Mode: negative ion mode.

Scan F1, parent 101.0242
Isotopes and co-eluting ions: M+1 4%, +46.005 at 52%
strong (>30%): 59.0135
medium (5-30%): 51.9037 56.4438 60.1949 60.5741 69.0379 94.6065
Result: Neutral losses: C2H2O to 59.0135. The ion is C4H5O3-. Observed at 6.3 min. CE 35.

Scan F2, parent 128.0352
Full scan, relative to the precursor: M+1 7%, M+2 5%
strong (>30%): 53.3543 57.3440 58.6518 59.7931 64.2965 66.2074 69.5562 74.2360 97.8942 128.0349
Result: The ion is C5H6NO3-. A better scan would help confirm this. Much of the strong signal is not assigned to this ion. Observed at 6.3 min. CE 35.

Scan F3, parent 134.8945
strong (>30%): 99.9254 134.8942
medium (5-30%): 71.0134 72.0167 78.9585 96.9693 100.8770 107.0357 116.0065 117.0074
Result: Reads as inorganic or metal-containing ion. A better scan would help confirm this. Observed at 6.3 min. CE 35.

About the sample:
Organism or sample type: Vibrio cholerae
Instrument: Thermo Fusion Orbitrap
Sample metadata: strain: N16961 background; material: bacterial cells; method: hilic neg; genotype: wild type; sample source: Bacterial origin
Study: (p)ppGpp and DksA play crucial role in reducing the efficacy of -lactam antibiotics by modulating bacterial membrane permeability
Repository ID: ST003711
